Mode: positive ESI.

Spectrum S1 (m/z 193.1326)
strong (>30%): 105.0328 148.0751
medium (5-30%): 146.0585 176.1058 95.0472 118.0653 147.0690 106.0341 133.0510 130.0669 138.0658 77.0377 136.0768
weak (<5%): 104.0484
Likely formula C11H16N2O ([M+H]+, ion C11H17N2O+). Likely class: Benzene and substituted derivatives. Retention time: 50 s.
Annotated peaks: m/z 77.0377 C6H5+ | m/z 104.0484 C7H6N+ | m/z 105.0328 C7H5O+ | m/z 118.0653 C8H8N+ | m/z 148.0751 C9H10NO+ | m/z 176.1058 C11H14NO+

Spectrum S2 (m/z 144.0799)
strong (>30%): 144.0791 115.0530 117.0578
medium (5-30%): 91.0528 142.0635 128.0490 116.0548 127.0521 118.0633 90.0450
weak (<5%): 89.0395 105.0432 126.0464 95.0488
Composition C10H10N+; not identified further. Retention time: 70 s.

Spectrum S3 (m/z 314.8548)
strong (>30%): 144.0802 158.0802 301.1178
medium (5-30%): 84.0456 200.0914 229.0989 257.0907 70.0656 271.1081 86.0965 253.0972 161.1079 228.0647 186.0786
Low-mass fragments fit 86.0965 C5H12N+, 70.0656 C4H8N+. Retention time: 72 s.

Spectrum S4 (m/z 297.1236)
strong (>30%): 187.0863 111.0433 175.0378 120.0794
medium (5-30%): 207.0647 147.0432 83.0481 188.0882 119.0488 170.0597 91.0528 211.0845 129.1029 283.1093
Ranked ion formulas (unconfirmed): C17H17N2O3+ (73% of fragment height). Low-mass fragments fit 120.0794 C8H10N+. Retention time: 165 s.

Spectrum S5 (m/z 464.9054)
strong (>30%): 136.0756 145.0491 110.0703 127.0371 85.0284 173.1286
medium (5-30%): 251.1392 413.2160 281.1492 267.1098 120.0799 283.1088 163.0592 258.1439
Low-mass fragments fit 136.0756 C8H10NO+, 120.0799 C8H10N+, 110.0703 C5H8N3+, 85.0284 C4H5O2+. Retention time: 191 s.

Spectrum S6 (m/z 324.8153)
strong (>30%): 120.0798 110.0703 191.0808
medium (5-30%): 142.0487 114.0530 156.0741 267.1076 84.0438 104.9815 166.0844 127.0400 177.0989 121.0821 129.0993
Low-mass fragments fit 120.0798 C8H10N+, 110.0703 C5H8N3+, 84.0438 C4H6NO+. Retention time: 193 s.

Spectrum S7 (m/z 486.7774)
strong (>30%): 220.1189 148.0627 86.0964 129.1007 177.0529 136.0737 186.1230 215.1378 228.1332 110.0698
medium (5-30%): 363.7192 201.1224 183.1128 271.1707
Low-mass fragments fit 110.0698 C5H8N3+, 86.0964 C5H12N+. Retention time: 197 s.

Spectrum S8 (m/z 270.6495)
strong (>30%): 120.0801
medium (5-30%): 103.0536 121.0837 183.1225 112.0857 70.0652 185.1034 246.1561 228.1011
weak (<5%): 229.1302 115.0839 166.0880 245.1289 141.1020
Low-mass fragments fit 70.0652 C4H8N+. Retention time: 206 s.

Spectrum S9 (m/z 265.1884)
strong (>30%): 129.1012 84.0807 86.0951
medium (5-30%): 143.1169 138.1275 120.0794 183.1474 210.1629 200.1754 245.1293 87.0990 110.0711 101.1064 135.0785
Low-mass fragments fit 138.1275 C9H16N+, 120.0794 C8H10N+, 101.1064 C5H13N2+, 86.0951 C5H12N+, 84.0807 C5H10N+. Retention time: 206 s.

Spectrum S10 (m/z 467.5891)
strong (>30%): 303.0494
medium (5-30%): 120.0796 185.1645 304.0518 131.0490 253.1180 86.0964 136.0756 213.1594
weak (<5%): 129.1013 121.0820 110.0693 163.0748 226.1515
Low-mass fragments fit 136.0756 C8H10NO+, 120.0796 C8H10N+, 86.0964 C5H12N+. Retention time: 210 s.

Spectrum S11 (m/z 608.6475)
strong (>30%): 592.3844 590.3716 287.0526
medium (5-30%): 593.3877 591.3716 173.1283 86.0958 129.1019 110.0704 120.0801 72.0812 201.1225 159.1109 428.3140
Low-mass fragments fit 129.1019 C6H13N2O+, 120.0801 C8H10N+, 86.0958 C5H12N+, 72.0812 C4H10N+. Retention time: 222 s.

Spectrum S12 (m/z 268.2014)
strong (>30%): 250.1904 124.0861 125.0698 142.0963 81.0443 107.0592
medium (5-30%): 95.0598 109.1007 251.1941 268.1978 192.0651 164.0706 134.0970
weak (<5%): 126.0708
Tentatively CCCCCCCC(=O)NC(CO)Cc1cnc[nH]1 (C14H25N3O2, [M+H]+). Likely class: Fatty Acyls. Retention time: 224 s.
Annotated peaks: m/z 81.0443 C4H5N2+ | m/z 95.0598 C5H7N2+ | m/z 107.0592 C6H7N2+ | m/z 109.1007 C8H13+ | m/z 124.0861 C6H10N3+ | m/z 125.0698 C6H9N2O+ | m/z 142.0963 C6H12N3O+ | m/z 250.1904 C14H24N3O+ | m/z 268.1978 C14H26N3O2+ precursor
Structure candidates for C14H25N3O2 [M+H]+, most likely first: CCCCCCCC(=O)NC(CO)Cc1cnc[nH]1 0.64 | other 0.36

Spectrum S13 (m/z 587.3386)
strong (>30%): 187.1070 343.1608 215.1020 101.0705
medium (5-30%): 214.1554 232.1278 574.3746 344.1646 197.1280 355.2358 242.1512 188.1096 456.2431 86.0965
Likely formula C26H46N6O9 ([M+H]+, ion C26H47N6O9+). Likely class: Carboxylic acids and derivatives. Retention time: 235 s.
Annotated peaks: m/z 86.0965 C5H12N+ | m/z 101.0705 C4H9N2O+ | m/z 187.1070 C8H15N2O3+ | m/z 197.1280 C10H17N2O2+ | m/z 232.1278 C9H18N3O4+ | m/z 456.2431 C20H34N5O7+

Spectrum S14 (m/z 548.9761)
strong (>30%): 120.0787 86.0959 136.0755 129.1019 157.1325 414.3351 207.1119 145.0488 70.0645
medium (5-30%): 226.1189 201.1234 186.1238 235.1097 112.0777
Low-mass fragments fit 136.0755 C8H10NO+, 129.1019 C6H13N2O+, 86.0959 C5H12N+, 70.0645 C4H8N+. Retention time: 239 s.

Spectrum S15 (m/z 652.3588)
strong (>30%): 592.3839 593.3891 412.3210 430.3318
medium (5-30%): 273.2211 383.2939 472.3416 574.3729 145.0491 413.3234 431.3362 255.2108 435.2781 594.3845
Ranked ion formulas (unconfirmed): C34H55NO9P+ (84% of fragment height). Retention time: 240 s.

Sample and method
Source given for the study: food metagenome
MS platform: maXis
Sample metadata: extract: ethanol; material: food and beverage; method: C18 RP-UHPLC, Bruker maXis Impact Q-TOF, positive mode LC-MS/MS
Data set: Global Foodomics dataset 3500
Tags: food
